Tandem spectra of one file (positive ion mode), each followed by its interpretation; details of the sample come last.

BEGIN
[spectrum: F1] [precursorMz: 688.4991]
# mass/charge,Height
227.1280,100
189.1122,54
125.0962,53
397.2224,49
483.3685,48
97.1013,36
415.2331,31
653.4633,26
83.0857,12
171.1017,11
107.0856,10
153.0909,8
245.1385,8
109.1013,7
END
Best ion formula, uncertain: C37H70NO10+. RT 11.7 min.
Peaks:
  83.0857 C6H11+
  97.1013 C7H13+
  107.0856 C8H11+
  109.1013 C8H13+
  125.0962 C8H13O+
  153.0909 C9H13O2+
  171.1017 C9H15O3+
  189.1122 C9H17O4+
  227.1280 C12H19O4+
  245.1385 C12H21O5+
  415.2331 C21H35O8+
  483.3685 C28H51O6+
  653.4633 C37H65O9+

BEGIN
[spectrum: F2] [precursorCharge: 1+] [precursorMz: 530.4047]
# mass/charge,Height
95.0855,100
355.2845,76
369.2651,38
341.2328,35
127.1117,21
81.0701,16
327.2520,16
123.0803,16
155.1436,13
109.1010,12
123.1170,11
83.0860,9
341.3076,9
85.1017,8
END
Best ion formula, uncertain: C29H56NO7+. RT 11.7 min.
Peaks:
  81.0701 C6H9+
  83.0860 C6H11+
  85.1017 C6H13+
  95.0855 C7H11+
  109.1010 C8H13+
  123.0803 C8H11O+
  123.1170 C9H15+
  127.1117 C8H15O+
  155.1436 C10H19O+
  327.2520 C19H35O4+
  341.2328 C19H33O5+
  355.2845 C21H39O4+

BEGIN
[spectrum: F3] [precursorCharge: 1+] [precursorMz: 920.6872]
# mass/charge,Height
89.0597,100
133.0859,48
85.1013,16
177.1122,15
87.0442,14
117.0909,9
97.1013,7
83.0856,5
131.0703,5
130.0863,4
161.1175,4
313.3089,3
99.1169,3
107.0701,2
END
Tentatively CCCCCCCCCCCCCCCCOCCOCCOCCOCCOCCOCCOCCOCCOCCOCCOCCOCCOCCOCCOCCO or a related isomer (C46H94O16, [M+NH4]+). Confidence 0.51. RT 11.8 min.
Candidates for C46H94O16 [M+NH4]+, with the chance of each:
  CCCCCCCCCCCCCCCCOCCOCCOCCOCCOCCOCCOCCOCCOCCOCCOCCOCCOCCOCCOCCO 37%
  not listed 63%
Peaks:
  83.0856 C6H11+
  85.1013 C6H13+
  87.0442 C4H7O2+
  89.0597 C4H9O2+
  97.1013 C7H13+
  117.0909 C6H13O2+
  131.0703 C6H11O3+
  133.0859 C6H13O3+
  177.1122 C8H17O4+

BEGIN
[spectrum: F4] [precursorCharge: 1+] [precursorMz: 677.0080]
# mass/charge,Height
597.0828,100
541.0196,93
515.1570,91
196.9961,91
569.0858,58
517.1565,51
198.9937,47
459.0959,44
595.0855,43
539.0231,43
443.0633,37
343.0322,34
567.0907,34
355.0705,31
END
No formula scored well. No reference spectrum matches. RT 11.8 min.

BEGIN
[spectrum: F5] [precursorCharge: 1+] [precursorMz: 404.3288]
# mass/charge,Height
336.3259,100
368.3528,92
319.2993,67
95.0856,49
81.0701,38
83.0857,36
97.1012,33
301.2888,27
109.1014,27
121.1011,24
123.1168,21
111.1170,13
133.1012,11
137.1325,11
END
Best ion formula, uncertain: C23H47ClNO2+. Confidence 0.52. RT 11.8 min.
Peaks:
  81.0701 C6H9+
  83.0857 C6H11+
  95.0856 C7H11+
  97.1012 C7H13+
  109.1014 C8H13+
  111.1170 C8H15+
  121.1011 C9H13+
  123.1168 C9H15+
  133.1012 C10H13+
  137.1325 C10H17+
  336.3259 C22H42NO+
  368.3528 C23H46NO2+

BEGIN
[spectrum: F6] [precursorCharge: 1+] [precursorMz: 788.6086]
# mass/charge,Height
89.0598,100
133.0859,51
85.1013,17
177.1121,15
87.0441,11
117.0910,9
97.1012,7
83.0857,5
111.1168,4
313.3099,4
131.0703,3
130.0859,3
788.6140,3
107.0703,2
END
Tentatively CCCCCCCCCCCCCCCCOCCOCCOCCOCCOCCOCCOCCOCCOCCOCCOCCOCCO or a related isomer (C40H82O13, [M+NH4]+). Class: Organooxygen compounds. Confidence 0.52. RT 11.8 min.
Candidates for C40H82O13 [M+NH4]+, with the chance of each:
  CCCCCCCCCCCCCCCCOCCOCCOCCOCCOCCOCCOCCOCCOCCOCCOCCOCCO 38%
  CCCCCCCCC(CCCCCC)COCCOCCOCCOCCOCCOCCOCCOCCOCCOCCOCCOCCO 5%
  CCCCCCCCCCCCC(CC)COCCOCCOCCOCCOCCOCCOCCOCCOCCOCCOCCOCCO 4%
  not listed 53%
Peaks:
  83.0857 C6H11+
  85.1013 C6H13+
  87.0441 C4H7O2+
  89.0598 C4H9O2+
  97.1012 C7H13+
  117.0910 C6H13O2+
  133.0859 C6H13O3+
  177.1121 C8H17O4+
  788.6140 precursor

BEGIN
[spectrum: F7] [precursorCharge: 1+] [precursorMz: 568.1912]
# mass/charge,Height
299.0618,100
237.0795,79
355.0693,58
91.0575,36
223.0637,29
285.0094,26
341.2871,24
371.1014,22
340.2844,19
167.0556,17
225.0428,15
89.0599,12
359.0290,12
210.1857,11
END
Likely siloxane background ion. Confidence 0.95. RT 11.8 min.

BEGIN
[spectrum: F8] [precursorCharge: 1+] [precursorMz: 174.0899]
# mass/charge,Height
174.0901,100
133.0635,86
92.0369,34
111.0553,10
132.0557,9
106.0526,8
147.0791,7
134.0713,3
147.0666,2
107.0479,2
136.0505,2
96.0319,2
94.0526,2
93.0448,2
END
By mass alone: 132.0557 C7H6N3+. No formula scored well. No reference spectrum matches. RT 11.8 min.

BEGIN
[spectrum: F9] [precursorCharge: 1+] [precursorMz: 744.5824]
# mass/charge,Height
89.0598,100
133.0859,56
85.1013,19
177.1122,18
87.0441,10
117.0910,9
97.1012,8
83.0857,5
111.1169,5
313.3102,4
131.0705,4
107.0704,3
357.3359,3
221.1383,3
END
Tentatively CCCCCCCCCCCCCCCCOCCOCCOCCOCCOCCOCCOCCOCCOCCOCCOCCO or a related isomer (C38H78O12, [M+NH4]+). Confidence 0.63. RT 11.8 min.
Candidates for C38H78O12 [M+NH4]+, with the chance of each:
  CCCCCCCCCCCCCCCCOCCOCCOCCOCCOCCOCCOCCOCCOCCOCCOCCO 63%
  not listed 37%
Peaks:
  83.0857 C6H11+
  85.1013 C6H13+
  87.0441 C4H7O2+
  89.0598 C4H9O2+
  97.1012 C7H13+
  111.1169 C8H15+
  117.0910 C6H13O2+
  133.0859 C6H13O3+
  177.1122 C8H17O4+
  313.3102 C20H41O2+

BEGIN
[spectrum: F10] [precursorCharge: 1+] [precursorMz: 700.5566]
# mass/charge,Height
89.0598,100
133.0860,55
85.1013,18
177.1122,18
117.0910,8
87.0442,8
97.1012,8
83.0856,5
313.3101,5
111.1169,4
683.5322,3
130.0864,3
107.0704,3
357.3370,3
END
Tentatively CCCCCCCCCCCCCCCCOCCOCCOCCOCCOCCOCCOCCOCCOCCOCCO or a related isomer (C36H74O11, [M+NH4]+). Confidence 0.51. RT 11.8 min.
Candidates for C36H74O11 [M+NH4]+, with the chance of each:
  CCCCCCCCCCCCCCCCOCCOCCOCCOCCOCCOCCOCCOCCOCCOCCO 51%
  not listed 49%
Peaks:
  83.0856 C6H11+
  85.1013 C6H13+
  87.0442 C4H7O2+
  89.0598 C4H9O2+
  97.1012 C7H13+
  111.1169 C8H15+
  117.0910 C6H13O2+
  133.0860 C6H13O3+
  177.1122 C8H17O4+
  313.3101 C20H41O2+

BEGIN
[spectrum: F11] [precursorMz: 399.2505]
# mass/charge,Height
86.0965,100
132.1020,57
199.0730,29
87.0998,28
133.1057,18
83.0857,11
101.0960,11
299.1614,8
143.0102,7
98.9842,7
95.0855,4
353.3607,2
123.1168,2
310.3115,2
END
By mass alone: 132.1020 C6H14NO2+, 101.0960 C6H13O+, 86.0965 C5H12N+, 83.0857 C6H11+. Commonly read as 86.0965 (leucine or isoleucine immonium), though other structures fit. No formula scored well. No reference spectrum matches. RT 11.8 min.

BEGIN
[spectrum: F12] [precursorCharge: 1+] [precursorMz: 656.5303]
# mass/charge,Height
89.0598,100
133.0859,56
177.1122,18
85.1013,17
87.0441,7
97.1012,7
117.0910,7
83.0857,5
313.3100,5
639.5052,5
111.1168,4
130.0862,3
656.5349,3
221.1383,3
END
Tentatively CCCCCCCCCCCCCCCCOCCOCCOCCOCCOCCOCCOCCOCCOCCO or a related isomer (C34H70O10, [M+NH4]+). Confidence 0.67. RT 11.9 min.
Candidates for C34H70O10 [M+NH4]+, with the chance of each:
  CCCCCCCCCCCCCCCCOCCOCCOCCOCCOCCOCCOCCOCCOCCO 67%
  not listed 33%
Peaks:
  83.0857 C6H11+
  85.1013 C6H13+
  87.0441 C4H7O2+
  97.1012 C7H13+
  117.0910 C6H13O2+
  313.3100 C20H41O2+
  639.5052 C34H71O10+
  656.5349 precursor

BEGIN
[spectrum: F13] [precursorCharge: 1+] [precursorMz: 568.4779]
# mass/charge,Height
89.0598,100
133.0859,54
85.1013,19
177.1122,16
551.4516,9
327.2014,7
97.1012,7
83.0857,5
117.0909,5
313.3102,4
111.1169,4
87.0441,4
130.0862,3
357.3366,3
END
Tentatively CCCCCCCCCCCCCCCCOCCOCCOCCOCCOCCOCCOCCO or a related isomer (C30H62O8, [M+NH4]+). Confidence 0.70. RT 11.9 min.
Candidates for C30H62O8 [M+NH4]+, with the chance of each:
  CCCCCCCCCCCCCCCCOCCOCCOCCOCCOCCOCCOCCO 70%
  not listed 30%
Peaks:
  83.0857 C6H11+
  85.1013 C6H13+
  97.1012 C7H13+
  117.0909 C6H13O2+
  327.2014 C14H31O8+
  551.4516 C30H63O8+

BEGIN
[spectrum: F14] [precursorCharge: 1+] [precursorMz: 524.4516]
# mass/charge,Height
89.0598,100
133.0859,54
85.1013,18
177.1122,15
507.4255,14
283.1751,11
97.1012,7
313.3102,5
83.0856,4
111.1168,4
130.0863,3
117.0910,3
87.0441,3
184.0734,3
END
Tentatively CCCCCCCCCCCCCCCCOCCOCCOCCOCCOCCOCCO or a related isomer (C28H58O7, [M+NH4]+). Confidence 0.57. RT 11.9 min.
Candidates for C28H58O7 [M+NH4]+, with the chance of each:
  CCCCCCCCCCCCCCCCOCCOCCOCCOCCOCCOCCO 57%
  not listed 43%
Peaks:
  83.0856 C6H11+
  85.1013 C6H13+
  97.1012 C7H13+
  283.1751 C12H27O7+
  507.4255 C28H59O7+

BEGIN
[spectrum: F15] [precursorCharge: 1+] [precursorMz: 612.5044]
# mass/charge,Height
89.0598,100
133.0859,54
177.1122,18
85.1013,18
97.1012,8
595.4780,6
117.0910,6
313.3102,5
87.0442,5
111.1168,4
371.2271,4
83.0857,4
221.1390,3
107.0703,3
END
Tentatively CCCCCCCCCCCCCCCCOCCOCCOCCOCCOCCOCCOCCOCCO or a related isomer (C32H66O9, [M+NH4]+). Confidence 0.54. RT 11.9 min.
Candidates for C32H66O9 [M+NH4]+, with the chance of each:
  CCCCCCCCCCCCCCCCOCCOCCOCCOCCOCCOCCOCCOCCO 54%
  not listed 46%
Peaks:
  83.0857 C6H11+
  85.1013 C6H13+
  87.0442 C4H7O2+
  97.1012 C7H13+
  111.1168 C8H15+
  117.0910 C6H13O2+
  313.3102 C20H41O2+
  371.2271 C16H35O9+
  595.4780 C32H67O9+

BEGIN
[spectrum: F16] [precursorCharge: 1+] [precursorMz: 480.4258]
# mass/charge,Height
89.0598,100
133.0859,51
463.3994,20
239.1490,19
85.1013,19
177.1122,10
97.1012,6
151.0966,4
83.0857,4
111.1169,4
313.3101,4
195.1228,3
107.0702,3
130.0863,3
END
Tentatively 2-[2-[2-[2-(2-hexadecoxyethoxy)ethoxy]ethoxy]ethoxy]ethanol, CCCCCCCCCCCCCCCCOCCOCCOCCOCCOCCO or a related isomer (C26H54O6, [M+NH4]+). Confidence 0.56. RT 11.9 min.
Candidates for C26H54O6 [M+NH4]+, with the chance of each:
  2-[2-[2-[2-(2-hexadecoxyethoxy)ethoxy]ethoxy]ethoxy]ethanol, CCCCCCCCCCCCCCCCOCCOCCOCCOCCOCCO 56%
  not listed 44%
Peaks:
  85.1013 C6H13+
  97.1012 C7H13+
  151.0966 C6H15O4+
  239.1490 C10H23O6+
  463.3994 C26H55O6+

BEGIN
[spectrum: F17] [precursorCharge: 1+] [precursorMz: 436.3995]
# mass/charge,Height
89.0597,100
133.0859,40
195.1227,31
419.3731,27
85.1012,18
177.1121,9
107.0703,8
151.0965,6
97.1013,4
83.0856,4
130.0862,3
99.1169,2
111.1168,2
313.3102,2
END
[M+NH4]+ of C24H50O5; probably 2-[2-[2-(2-hexadecoxyethoxy)ethoxy]ethoxy]ethanol, CCCCCCCCCCCCCCCCOCCOCCOCCOCCO or a near isomer. Confidence 0.73. RT 11.9 min.
Candidates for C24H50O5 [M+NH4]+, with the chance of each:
  2-[2-[2-(2-hexadecoxyethoxy)ethoxy]ethoxy]ethanol, CCCCCCCCCCCCCCCCOCCOCCOCCOCCO 73%
  not listed 27%
Peaks:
  85.1012 C6H13+
  97.1013 C7H13+
  107.0703 C4H11O3+
  151.0965 C6H15O4+
  195.1227 C8H19O5+
  419.3731 C24H51O5+

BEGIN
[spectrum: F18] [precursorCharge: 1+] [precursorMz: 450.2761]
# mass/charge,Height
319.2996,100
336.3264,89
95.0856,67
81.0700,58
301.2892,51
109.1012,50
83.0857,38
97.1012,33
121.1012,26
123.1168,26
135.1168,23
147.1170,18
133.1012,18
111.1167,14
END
By mass alone: 147.1170 C11H15+, 135.1168 C10H15+, 133.1012 C10H13+, 123.1168 C9H15+, 121.1012 C9H13+, 111.1167 C8H15+, 109.1012 C8H13+, 97.1012 C7H13+, 95.0856 C7H11+, 83.0857 C6H11+, 81.0700 C6H9+. No formula scored well. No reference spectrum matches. RT 11.9 min.

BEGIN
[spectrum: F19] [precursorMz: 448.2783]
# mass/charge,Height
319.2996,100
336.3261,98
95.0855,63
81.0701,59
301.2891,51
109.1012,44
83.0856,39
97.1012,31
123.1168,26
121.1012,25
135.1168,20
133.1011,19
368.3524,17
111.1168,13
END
By mass alone: 135.1168 C10H15+, 133.1011 C10H13+, 123.1168 C9H15+, 121.1012 C9H13+, 111.1168 C8H15+, 109.1012 C8H13+, 97.1012 C7H13+, 95.0855 C7H11+, 83.0856 C6H11+, 81.0701 C6H9+. No formula scored well. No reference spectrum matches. RT 11.9 min.

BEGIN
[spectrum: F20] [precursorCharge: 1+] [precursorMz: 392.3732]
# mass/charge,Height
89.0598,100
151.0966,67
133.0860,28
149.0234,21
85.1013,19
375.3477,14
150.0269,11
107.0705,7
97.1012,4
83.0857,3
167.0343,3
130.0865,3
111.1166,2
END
[M+NH4]+ of C22H46O4; probably 2-[2-(2-hexadecoxyethoxy)ethoxy]ethanol, CCCCCCCCCCCCCCCCOCCOCCOCCO or a near isomer. Confidence 0.71. RT 11.9 min.
Candidates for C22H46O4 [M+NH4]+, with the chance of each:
  2-[2-(2-hexadecoxyethoxy)ethoxy]ethanol, CCCCCCCCCCCCCCCCOCCOCCOCCO 71%
  not listed 29%
Peaks:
  85.1013 C6H13+
  107.0705 C4H11O3+
  151.0966 C6H15O4+
  375.3477 C22H47O4+

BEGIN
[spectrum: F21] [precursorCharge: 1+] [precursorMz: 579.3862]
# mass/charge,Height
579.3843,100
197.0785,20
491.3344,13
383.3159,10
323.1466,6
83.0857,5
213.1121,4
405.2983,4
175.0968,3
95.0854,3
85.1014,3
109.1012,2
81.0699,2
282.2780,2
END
Ion C31H56NaO8+, likely [M+Na]+ of C31H56O8; structure open. This scan alone may not settle the call. Confidence 0.82. RT 11.9 min.
Peaks:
  81.0699 C6H9+
  83.0857 C6H11+
  85.1014 C6H13+
  95.0854 C7H11+
  109.1012 C8H13+
  175.0968 C8H15O4+
  197.0785 C8H14NaO4+
  213.1121 C11H17O4+
  323.1466 C15H24NaO6+
  383.3159 C23H43O4+
  405.2983 C23H42NaO4+
  491.3344 C27H48NaO6+
  579.3843 precursor

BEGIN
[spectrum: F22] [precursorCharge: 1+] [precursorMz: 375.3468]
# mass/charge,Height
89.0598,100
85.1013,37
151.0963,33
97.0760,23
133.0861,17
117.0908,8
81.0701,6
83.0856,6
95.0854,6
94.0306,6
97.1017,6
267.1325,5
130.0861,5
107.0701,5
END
Tentatively 2-[2-(2-hexadecoxyethoxy)ethoxy]ethanol, CCCCCCCCCCCCCCCCOCCOCCOCCO or a related isomer (C22H46O4, [M+H]+). Class: Organooxygen compounds. Confidence 0.69. RT 12.0 min.
Candidates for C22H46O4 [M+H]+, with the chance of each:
  2-[2-(2-hexadecoxyethoxy)ethoxy]ethanol, CCCCCCCCCCCCCCCCOCCOCCOCCO 69%
  not listed 31%
Peaks:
  81.0701 C6H9+
  83.0856 C6H11+
  85.1013 C6H13+
  95.0854 C7H11+
  97.1017 C7H13+
  107.0701 C4H11O3+
  117.0908 C6H13O2+
  151.0963 C6H15O4+

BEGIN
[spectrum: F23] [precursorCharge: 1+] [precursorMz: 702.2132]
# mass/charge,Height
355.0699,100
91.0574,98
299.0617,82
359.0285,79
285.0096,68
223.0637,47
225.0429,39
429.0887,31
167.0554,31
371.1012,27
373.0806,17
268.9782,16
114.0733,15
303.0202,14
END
Likely siloxane background ion. Confidence 0.95. RT 12.0 min.

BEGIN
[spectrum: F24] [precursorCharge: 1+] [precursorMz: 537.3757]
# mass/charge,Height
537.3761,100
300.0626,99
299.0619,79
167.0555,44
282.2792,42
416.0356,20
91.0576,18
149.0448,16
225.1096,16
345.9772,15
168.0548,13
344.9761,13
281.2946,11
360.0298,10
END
Likely siloxane background ion. Confidence 0.95. RT 12.0 min.

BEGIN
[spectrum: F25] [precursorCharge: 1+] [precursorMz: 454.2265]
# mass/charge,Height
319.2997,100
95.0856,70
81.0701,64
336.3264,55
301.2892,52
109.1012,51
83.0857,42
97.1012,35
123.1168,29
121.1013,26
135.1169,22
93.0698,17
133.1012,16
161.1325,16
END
By mass alone: 161.1325 C12H17+, 135.1169 C10H15+, 133.1012 C10H13+, 123.1168 C9H15+, 121.1013 C9H13+, 109.1012 C8H13+, 97.1012 C7H13+, 95.0856 C7H11+, 93.0698 C7H9+, 83.0857 C6H11+, 81.0701 C6H9+. No formula scored well. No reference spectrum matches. RT 12.0 min.

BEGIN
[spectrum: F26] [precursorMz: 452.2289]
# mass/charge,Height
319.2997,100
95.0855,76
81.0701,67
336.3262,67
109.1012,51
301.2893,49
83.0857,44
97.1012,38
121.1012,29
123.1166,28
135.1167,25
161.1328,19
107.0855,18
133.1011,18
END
By mass alone: 161.1328 C12H17+, 135.1167 C10H15+, 133.1011 C10H13+, 123.1166 C9H15+, 121.1012 C9H13+, 109.1012 C8H13+, 107.0855 C8H11+, 97.1012 C7H13+, 95.0855 C7H11+, 83.0857 C6H11+, 81.0701 C6H9+. No formula scored well. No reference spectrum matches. RT 12.0 min.

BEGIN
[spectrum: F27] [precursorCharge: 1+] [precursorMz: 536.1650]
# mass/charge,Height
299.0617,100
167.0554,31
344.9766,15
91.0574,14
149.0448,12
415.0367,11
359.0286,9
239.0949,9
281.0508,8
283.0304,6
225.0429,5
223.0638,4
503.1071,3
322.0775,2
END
Likely siloxane background ion. Confidence 0.95. RT 12.1 min.

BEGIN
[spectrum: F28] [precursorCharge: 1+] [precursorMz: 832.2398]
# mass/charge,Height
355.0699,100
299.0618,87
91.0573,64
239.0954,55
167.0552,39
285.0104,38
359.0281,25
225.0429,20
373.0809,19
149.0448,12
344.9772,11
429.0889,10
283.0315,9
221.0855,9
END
Likely siloxane background ion. Confidence 0.95. RT 12.1 min.

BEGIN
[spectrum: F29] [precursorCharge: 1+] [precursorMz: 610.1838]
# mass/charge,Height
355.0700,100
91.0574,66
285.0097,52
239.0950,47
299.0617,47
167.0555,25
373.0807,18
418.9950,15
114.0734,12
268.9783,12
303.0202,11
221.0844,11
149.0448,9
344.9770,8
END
Likely siloxane background ion. Confidence 0.95. RT 12.1 min.

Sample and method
Source given for the study: environmental samples
MS platform: Q Exactive
Preparation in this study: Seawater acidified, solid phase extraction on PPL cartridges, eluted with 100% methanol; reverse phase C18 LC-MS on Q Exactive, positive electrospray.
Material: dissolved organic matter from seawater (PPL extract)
Extract: solid phase extraction (PPL), methanol
Method: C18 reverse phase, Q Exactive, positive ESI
Dataset: Lab ETNP 2017 and 2018
